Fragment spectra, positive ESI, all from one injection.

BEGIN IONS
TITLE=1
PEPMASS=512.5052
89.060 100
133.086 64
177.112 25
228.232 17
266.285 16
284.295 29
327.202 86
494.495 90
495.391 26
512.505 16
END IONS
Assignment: Likely formula C32H65NO3 ([M+H]+, ion C32H66NO3+). Class: Sphingolipids. Confidence 0.93. The spectrum may be mixed. Elutes at 429 s. CE 35.
Fragment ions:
  228.232 = C14H30NO+
  266.285 = C18H36N+
  284.295 = C18H38NO+
  494.495 = C32H64NO2+ (H2O lost)
  512.505 = C32H66NO3+ (precursor)

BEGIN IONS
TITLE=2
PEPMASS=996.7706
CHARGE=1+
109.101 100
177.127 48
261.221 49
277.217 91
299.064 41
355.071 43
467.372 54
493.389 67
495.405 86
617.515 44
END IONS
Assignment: By mass alone: 109.101 C8H13+. Elutes at 429 s. CE 35.

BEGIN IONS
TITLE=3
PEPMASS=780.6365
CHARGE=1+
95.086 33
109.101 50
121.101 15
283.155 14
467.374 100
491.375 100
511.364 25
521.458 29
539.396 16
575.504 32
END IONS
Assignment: Best ion formula, uncertain: C46H86NO8+. Elutes at 430 s. CE 35.
Fragment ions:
  95.086 = C7H11+
  109.101 = C8H13+
  121.101 = C9H13+
  283.155 = C15H23O5+
  467.374 = C28H51O5+
  491.375 = C30H51O5+
  511.364 = C29H51O7+
  521.458 = C33H61O4+
  539.396 = C31H55O7+
  575.504 = C37H67O4+

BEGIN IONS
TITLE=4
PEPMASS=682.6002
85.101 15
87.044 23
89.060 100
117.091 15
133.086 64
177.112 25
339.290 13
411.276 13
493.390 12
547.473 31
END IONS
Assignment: Likely formula C41H76O6 ([M+NH4]+, ion C41H80NO6+). Confidence 0.85. The spectrum may be mixed. Elutes at 431 s. CE 35.
Fragment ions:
  85.101 = C6H13+
  87.044 = C4H7O2+
  117.091 = C6H13O2+
  339.290 = C21H39O3+

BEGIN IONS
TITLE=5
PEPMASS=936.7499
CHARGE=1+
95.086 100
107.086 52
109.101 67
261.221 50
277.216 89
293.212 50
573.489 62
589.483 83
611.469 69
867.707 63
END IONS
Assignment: Best ion formula, uncertain: C55H102NO10+. Confidence 0.65. Elutes at 431 s. CE 35.
Fragment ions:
  95.086 = C7H11+
  107.086 = C8H11+
  109.101 = C8H13+
  261.221 = C18H29O+
  277.216 = C18H29O2+
  293.212 = C18H29O3+
  573.489 = C37H65O4+
  589.483 = C37H65O5+

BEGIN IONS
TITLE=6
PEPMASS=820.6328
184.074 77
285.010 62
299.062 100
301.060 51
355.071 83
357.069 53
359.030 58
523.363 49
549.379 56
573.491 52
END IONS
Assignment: No annotation. The spectrum may be mixed. Elutes at 432 s. CE 35.

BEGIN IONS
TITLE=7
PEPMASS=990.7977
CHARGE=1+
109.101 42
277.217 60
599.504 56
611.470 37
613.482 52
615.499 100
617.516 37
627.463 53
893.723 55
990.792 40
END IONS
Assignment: By mass alone: 109.101 C8H13+. Elutes at 433 s. CE 35.

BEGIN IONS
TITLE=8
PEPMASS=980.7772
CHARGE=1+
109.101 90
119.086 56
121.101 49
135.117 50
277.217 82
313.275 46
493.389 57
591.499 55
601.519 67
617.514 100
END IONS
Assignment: By mass alone: 135.117 C10H15+, 121.101 C9H13+, 119.086 C9H11+, 109.101 C8H13+. Elutes at 433 s. CE 35.

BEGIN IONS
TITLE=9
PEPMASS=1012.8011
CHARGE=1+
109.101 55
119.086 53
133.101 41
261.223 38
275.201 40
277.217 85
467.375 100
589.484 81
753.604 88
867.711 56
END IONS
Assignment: Best ion formula, uncertain: C58H110NO12+. This scan alone may not settle the call. Confidence 0.75. Elutes at 434 s. CE 35.
Fragment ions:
  109.101 = C8H13+
  119.086 = C9H11+
  275.201 = C18H27O2+
  277.217 = C18H29O2+
  467.375 = C31H49NO2+•
  589.484 = C37H65O5+

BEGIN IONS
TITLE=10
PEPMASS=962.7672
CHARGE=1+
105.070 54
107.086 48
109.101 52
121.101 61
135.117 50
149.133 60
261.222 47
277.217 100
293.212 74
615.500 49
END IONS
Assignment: By mass alone: 149.133 C11H17+, 135.117 C10H15+, 121.101 C9H13+, 109.101 C8H13+, 107.086 C8H11+, 105.070 C8H9+. Elutes at 434 s. CE 35.

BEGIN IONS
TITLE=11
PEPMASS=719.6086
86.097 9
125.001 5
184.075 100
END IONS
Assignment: Likely formula C40H83N2O6P ([M+H]+, ion C40H84N2O6P+). Class: Sphingolipids. Confidence 0.89. Elutes at 435 s. CE 35.
Fragment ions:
  86.097 = C5H12N+
  125.001 = C2H6O4P+
  184.075 = C12H10NO+

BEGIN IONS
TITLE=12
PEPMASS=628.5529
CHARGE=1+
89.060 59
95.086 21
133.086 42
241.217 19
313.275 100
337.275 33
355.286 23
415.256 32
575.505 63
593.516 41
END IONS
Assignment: Best ion formula, uncertain: C37H74NO6+. The spectrum may be mixed. Elutes at 435 s. CE 35.
Fragment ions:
  95.086 = C7H11+
  241.217 = C15H29O2+
  313.275 = C19H37O3+
  337.275 = C21H37O3+
  575.505 = C37H67O4+ (2 H2O + NH3 lost)
  593.516 = C37H69O5+ (H2O + NH3 lost)

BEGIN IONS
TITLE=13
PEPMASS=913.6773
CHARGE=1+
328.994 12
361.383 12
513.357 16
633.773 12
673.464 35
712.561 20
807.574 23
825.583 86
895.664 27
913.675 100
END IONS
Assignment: Mass differences fit H2O to 895.664. Elutes at 435 s. CE 35.

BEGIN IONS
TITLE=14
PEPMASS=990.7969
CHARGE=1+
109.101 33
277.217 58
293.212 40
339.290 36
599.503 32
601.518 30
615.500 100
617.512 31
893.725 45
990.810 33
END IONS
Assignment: By mass alone: 109.101 C8H13+. Elutes at 436 s. CE 35.

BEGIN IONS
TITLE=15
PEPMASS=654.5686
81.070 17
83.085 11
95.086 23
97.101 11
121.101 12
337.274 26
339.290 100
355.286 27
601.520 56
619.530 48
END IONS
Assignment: Best ion formula, uncertain: C39H76NO6+. Elutes at 436 s. CE 35.
Fragment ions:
  81.070 = C6H9+
  83.085 = C6H11+
  95.086 = C7H11+
  97.101 = C7H13+
  121.101 = C9H13+
  337.274 = C21H37O3+
  339.290 = C21H39O3+
  355.286 = C21H39O4+
  601.520 = C39H69O4+ (2 H2O + NH3 lost)
  619.530 = C39H71O5+ (H2O + NH3 lost)

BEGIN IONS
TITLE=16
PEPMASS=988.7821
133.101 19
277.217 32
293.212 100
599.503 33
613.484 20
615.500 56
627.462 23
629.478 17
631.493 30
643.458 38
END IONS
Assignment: Best ion formula, uncertain: C59H106NO10+. Elutes at 436 s. CE 35.
Fragment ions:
  277.217 = C18H29O2+
  293.212 = C18H29O3+
  599.503 = C39H67O4+
  613.484 = C39H65O5+
  615.500 = C39H67O5+
  627.462 = C39H63O6+
  629.478 = C39H65O6+
  631.493 = C39H67O6+
  643.458 = C39H63O7+

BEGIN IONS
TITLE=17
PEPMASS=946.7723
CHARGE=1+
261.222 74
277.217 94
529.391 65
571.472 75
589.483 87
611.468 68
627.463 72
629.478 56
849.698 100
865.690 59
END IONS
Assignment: Best ion formula, uncertain: C57H104NO9+. This scan alone may not settle the call. Confidence 0.70. Elutes at 437 s. CE 35.
Fragment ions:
  261.222 = C18H29O+
  277.217 = C18H29O2+
  529.391 = C33H53O5+
  571.472 = C37H63O4+
  589.483 = C37H65O5+
  629.478 = C39H65O6+
  849.698 = C55H93O6+ (C2H11NO3 lost)
  865.690 = C55H93O7+ (C2H11NO2 lost)

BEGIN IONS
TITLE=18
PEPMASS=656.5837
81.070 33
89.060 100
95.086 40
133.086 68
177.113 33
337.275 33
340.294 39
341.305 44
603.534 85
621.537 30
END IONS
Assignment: Best ion formula, uncertain: C39H78NO6+. Confidence 0.54. Elutes at 437 s. CE 35.
Fragment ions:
  81.070 = C6H9+
  95.086 = C7H11+
  337.275 = C21H37O3+
  341.305 = C21H41O3+
  603.534 = C39H71O4+ (2 H2O + NH3 lost)

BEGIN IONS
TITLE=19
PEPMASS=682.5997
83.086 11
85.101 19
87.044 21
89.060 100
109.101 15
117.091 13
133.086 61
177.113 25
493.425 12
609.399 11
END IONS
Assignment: Likely formula C41H76O6 ([M+NH4]+, ion C41H80NO6+). Confidence 0.85. The spectrum may be mixed. Elutes at 437 s. CE 35.
Fragment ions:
  83.086 = C6H11+
  85.101 = C6H13+
  87.044 = C4H7O2+
  109.101 = C8H13+
  117.091 = C6H13O2+
  493.425 = C31H57O4+ (C10H23NO2 lost)

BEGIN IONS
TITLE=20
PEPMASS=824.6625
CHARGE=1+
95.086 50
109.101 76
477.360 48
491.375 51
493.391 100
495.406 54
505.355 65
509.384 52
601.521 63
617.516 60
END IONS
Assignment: Best ion formula, uncertain: C48H90NO9+. Elutes at 437 s. CE 35.
Fragment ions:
  95.086 = C7H11+
  109.101 = C8H13+
  477.360 = C29H49O5+
  491.375 = C30H51O5+
  493.391 = C30H53O5+
  495.406 = C30H55O5+
  509.384 = C30H53O6+
  601.521 = C39H69O4+
  617.516 = C39H69O5+

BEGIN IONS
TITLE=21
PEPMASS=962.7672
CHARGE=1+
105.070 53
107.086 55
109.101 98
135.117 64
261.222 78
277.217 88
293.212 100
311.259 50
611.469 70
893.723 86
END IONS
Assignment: By mass alone: 135.117 C10H15+, 109.101 C8H13+, 107.086 C8H11+, 105.070 C8H9+. Elutes at 438 s. CE 35.

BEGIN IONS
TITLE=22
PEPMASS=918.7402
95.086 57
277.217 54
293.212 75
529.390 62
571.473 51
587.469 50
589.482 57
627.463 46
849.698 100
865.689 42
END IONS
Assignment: Best ion formula, uncertain: C55H100NO9+. Confidence 0.80. Elutes at 438 s. CE 35.
Fragment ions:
  95.086 = C7H11+
  277.217 = C18H29O2+
  293.212 = C18H29O3+
  529.390 = C33H53O5+
  571.473 = C37H63O4+
  587.469 = C37H63O5+
  589.482 = C37H65O5+
  865.689 = C55H93O7+ (2 H2O + NH3 lost)

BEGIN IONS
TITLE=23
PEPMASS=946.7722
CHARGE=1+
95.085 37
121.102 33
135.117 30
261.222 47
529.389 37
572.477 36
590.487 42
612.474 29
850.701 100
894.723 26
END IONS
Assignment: Best ion formula, uncertain: C57H104NO9+. This scan alone may not settle the call. Confidence 0.70. Elutes at 440 s. CE 35.
Fragment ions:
  95.085 = C7H11+
  121.102 = C9H13+
  135.117 = C10H15+
  261.222 = C18H29O+
  529.389 = C33H53O5+
  612.474 = C39H64O5+•

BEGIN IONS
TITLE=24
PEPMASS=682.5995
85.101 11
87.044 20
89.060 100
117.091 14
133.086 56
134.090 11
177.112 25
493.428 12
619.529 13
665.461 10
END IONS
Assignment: Likely formula C41H76O6 ([M+NH4]+, ion C41H80NO6+). Confidence 0.87. The spectrum may be mixed. Elutes at 440 s. CE 35.
Fragment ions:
  85.101 = C6H13+
  87.044 = C4H7O2+
  117.091 = C6H13O2+
  619.529 = C39H71O5+ (C2H9NO lost)

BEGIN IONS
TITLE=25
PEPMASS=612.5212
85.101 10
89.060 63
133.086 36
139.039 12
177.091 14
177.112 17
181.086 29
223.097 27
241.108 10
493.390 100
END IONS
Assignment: By mass alone: 139.039 C7H7O3+, 89.060 C4H9O2+, 85.101 C6H13+. Possible markers: 89.060 (polyethylene glycol unit). Elutes at 441 s. CE 35.

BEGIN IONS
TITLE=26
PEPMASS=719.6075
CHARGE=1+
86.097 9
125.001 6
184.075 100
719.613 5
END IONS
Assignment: Likely formula C40H83N2O6P ([M+H]+, ion C40H84N2O6P+). Class: Sphingolipids. Confidence 0.89. Elutes at 441 s. CE 35.
Fragment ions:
  86.097 = C5H12N+
  125.001 = C2H6O4P+
  184.075 = C12H10NO+
  719.613 = C40H84N2O6P+ (precursor)

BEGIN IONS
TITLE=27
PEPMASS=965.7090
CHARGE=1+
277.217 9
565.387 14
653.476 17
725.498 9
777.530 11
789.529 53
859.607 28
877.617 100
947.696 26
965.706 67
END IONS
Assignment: Mass differences fit H2O to 947.696. Elutes at 442 s. CE 35.

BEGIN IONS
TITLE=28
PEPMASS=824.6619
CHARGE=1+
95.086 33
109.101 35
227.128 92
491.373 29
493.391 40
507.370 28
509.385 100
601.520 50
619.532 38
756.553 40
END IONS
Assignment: Best ion formula, uncertain: C48H90NO9+. Elutes at 442 s. CE 35.
Fragment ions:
  95.086 = C7H11+
  109.101 = C8H13+
  227.128 = C12H19O4+
  491.373 = C30H51O5+
  493.391 = C30H53O5+
  507.370 = C30H51O6+
  509.385 = C30H53O6+
  601.520 = C39H69O4+
  619.532 = C39H71O5+

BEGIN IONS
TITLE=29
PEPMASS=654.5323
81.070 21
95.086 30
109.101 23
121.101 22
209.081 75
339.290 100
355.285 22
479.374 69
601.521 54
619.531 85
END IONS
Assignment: By mass alone: 121.101 C9H13+, 109.101 C8H13+, 95.086 C7H11+, 81.070 C6H9+. Elutes at 443 s. CE 35.

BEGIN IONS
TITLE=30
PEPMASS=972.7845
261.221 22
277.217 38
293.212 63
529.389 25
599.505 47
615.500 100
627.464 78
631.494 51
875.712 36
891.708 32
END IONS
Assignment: No confident match or formula. Elutes at 443 s. CE 35.

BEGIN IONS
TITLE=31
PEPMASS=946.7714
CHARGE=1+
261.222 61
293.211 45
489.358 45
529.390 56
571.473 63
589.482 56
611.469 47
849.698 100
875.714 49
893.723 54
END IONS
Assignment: Best ion formula, uncertain: C57H104NO9+. Elutes at 444 s. CE 35.
Fragment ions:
  261.222 = C18H29O+
  293.211 = C18H29O3+
  489.358 = C30H49O5+
  529.390 = C33H53O5+
  571.473 = C37H63O4+
  589.482 = C37H65O5+
  849.698 = C55H93O6+ (C2H11NO3 lost)
  875.714 = C57H95O6+ (H9NO3 lost)
  893.723 = C57H97O7+ (2 H2O + NH3 lost)

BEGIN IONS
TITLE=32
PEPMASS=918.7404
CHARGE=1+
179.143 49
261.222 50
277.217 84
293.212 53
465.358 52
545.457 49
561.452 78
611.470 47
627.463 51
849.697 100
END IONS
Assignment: Best ion formula, uncertain: C55H100NO9+. Confidence 0.80. Elutes at 444 s. CE 35.
Fragment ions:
  179.143 = C12H19O+
  261.222 = C18H29O+
  277.217 = C18H29O2+
  293.212 = C18H29O3+
  465.358 = C28H49O5+
  545.457 = C35H61O4+
  561.452 = C35H61O5+

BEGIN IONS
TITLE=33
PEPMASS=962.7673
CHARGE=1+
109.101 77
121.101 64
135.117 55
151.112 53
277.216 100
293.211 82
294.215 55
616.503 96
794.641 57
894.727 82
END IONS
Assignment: By mass alone: 151.112 C10H15O+, 135.117 C10H15+, 121.101 C9H13+, 109.101 C8H13+. Elutes at 444 s. CE 35.

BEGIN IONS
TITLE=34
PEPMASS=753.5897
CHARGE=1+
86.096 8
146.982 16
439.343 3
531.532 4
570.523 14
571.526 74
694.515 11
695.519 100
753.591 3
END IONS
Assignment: Best ion formula, uncertain: C41H83N2NaO6P+. Class: Sphingolipids. Confidence 0.85. Elutes at 445 s. CE 35.
Fragment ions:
  86.096 = C5H12N+
  146.982 = C2H5NaO4P+
  694.515 = C38H74NNaO6P+ (C3H9N lost)
  753.591 = C41H83N2NaO6P+ (precursor)

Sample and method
Sample origin: Homo sapiens
Acquired on: Obitrap ID-X Tribrid
This injection: time: 2-10 days (fresh, pre-placement); clinical group: deceased body donor; method: reversed-phase C18, positive ESI, lipidomics; material: tibial bone; decomposition stage: Fresh
Dataset: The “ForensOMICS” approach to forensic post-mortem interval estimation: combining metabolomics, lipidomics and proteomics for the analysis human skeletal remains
